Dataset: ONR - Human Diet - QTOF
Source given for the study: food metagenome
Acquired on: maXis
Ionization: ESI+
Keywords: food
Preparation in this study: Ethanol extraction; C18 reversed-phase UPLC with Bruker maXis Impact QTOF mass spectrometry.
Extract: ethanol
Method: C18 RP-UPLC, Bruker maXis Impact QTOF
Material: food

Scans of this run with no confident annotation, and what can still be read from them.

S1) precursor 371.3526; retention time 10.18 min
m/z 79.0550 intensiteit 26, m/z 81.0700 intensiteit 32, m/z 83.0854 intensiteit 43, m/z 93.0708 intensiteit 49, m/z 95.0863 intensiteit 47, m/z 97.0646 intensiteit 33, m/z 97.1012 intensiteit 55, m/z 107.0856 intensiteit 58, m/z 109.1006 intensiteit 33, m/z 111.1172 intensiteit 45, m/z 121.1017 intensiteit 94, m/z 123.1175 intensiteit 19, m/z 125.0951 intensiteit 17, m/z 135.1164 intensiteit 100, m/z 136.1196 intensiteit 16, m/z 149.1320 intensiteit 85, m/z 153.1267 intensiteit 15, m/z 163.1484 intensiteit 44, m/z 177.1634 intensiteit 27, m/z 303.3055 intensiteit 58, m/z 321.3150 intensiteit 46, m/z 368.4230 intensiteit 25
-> [M+H]+ of C23H46O3; a weak lead is methyl 13-hydroxydocosanoate, CCCCCCCCCC(O)CCCCCCCCCCCC(=O)OC or something close to it. (p = 0.52).
Ranked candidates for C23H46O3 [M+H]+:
Methyl 22-hydroxydocosanoate, COC(=O)CCCCCCCCCCCCCCCCCCCCCO 10%
methyl 12-hydroxydocosanoate, CCCCCCCCCCC(O)CCCCCCCCCCC(=O)OC 6%
methyl 17-hydroxydocosanoate, CCCCCC(O)CCCCCCCCCCCCCCCC(=O)OC 5%
methyl 11-hydroxydocosanoate, CCCCCCCCCCCC(O)CCCCCCCCCC(=O)OC 4%
methyl 13-hydroxydocosanoate, CCCCCCCCCC(O)CCCCCCCCCCCC(=O)OC 3%
not listed 72%
Annotated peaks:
79.0550 C6H7+
81.0700 C6H9+
83.0854 C6H11+
93.0708 C7H9+
95.0863 C7H11+
97.0646 C6H9O+
97.1012 C7H13+
107.0856 C8H11+
109.1006 C8H13+
111.1172 C8H15+
121.1017 C9H13+
123.1175 C9H15+
135.1164 C10H15+
149.1320 C11H17+
153.1267 C10H17O+
163.1484 C12H19+
177.1634 C13H21+
303.3055 C22H39+ loss of CH8O3
321.3150 C22H41O+ loss of CH6O2

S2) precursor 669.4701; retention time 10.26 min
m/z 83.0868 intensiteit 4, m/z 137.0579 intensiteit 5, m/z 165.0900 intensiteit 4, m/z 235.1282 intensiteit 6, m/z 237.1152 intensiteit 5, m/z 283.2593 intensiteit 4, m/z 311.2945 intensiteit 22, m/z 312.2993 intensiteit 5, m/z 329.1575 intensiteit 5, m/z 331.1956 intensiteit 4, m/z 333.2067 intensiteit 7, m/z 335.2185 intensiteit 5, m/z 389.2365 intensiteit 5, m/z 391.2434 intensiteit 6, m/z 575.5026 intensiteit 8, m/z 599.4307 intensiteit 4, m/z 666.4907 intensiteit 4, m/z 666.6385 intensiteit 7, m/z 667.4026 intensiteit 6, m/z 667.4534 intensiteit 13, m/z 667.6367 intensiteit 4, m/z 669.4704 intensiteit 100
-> Ion formula probably C39H66NaO7+. This ion alone may not settle the call.

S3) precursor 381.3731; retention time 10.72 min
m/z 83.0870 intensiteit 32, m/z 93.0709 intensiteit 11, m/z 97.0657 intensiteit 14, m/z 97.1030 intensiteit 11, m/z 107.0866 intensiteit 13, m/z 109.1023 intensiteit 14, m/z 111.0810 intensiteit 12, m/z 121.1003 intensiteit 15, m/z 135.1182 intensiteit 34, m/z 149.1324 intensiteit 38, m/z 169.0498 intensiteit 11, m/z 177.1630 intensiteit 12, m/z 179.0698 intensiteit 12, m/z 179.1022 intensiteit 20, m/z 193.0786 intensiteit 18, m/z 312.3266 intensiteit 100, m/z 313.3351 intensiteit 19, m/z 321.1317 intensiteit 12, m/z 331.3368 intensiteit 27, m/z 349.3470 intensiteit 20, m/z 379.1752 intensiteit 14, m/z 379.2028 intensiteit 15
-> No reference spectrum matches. Formula: undetermined. Mass differences fit CH4O to 349.3470. Small ions: 169.0498 C8H9O4+, 149.1324 C11H17+, 111.0810 C7H11O+.

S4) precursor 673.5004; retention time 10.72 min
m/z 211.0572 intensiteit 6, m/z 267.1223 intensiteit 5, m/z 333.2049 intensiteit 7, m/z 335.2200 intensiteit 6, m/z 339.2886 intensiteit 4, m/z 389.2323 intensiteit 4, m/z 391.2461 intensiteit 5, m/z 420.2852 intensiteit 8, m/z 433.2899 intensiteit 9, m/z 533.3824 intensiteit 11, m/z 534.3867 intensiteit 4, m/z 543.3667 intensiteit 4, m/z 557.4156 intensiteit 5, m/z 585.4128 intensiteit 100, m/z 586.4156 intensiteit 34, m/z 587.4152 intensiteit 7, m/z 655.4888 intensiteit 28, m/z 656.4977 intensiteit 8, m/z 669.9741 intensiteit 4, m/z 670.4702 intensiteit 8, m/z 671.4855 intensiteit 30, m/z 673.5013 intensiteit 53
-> Ion formula probably C39H70NaO7+. (p = 0.54).
Ranked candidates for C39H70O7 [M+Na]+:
CCCCCCCCC1OC1CCCCCCCC(=O)OCCCOC(=O)CCCCCCCC1OC1CC1OC1CCCCC 8%
not listed 92%
Annotated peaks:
211.0572 C8H12NaO5+
267.1223 C14H19O5+
333.2049 C18H30NaO4+
335.2200 C18H32NaO4+
339.2886 C19H40NaO3+
391.2461 C21H36NaO5+
533.3824 C30H54NaO6+
543.3667 C31H52NaO6+
585.4128 C34H58NaO6+ loss of C5H12O
673.5013 C39H70NaO7+ precursor

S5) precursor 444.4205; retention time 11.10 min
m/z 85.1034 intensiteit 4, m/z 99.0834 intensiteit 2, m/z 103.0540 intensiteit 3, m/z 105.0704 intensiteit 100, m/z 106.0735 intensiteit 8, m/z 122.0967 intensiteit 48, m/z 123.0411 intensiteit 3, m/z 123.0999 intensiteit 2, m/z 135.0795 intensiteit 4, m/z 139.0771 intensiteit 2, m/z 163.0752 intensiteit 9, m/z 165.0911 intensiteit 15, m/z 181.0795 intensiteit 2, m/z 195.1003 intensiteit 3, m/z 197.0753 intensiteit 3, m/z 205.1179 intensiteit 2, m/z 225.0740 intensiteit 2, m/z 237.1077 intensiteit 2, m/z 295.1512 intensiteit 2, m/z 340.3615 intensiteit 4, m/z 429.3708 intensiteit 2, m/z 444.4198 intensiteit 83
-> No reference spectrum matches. Ranked ion formulas (unconfirmed): C30H54NO+ (37% of fragment height). The first would be C30H53NO as [M+H]+. Under C30H54NO+: peaks explained: 122.0967 C8H12N+, 105.0704 C8H9+.

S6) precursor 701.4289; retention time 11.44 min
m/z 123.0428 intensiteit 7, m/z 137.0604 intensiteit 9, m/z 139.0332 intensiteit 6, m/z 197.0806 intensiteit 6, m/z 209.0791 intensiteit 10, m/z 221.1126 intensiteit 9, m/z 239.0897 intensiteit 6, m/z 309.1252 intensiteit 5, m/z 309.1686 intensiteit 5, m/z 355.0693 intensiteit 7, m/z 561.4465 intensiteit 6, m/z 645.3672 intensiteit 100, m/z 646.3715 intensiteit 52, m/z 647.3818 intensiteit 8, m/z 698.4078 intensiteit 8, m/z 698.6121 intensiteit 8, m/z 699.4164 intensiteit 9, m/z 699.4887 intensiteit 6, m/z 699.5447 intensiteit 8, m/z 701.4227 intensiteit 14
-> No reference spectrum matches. Formula: undetermined. Mass differences fit C4H8 to 645.3672. Small ions: 137.0604 C8H9O2+.

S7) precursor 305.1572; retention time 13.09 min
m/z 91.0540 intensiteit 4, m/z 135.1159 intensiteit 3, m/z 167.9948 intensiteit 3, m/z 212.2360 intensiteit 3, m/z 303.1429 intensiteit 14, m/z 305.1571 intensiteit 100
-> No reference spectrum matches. Ranked ion formulas (unconfirmed): C12H26NaO7+ (52% of fragment height). Small ions: 91.0540 C7H7+.
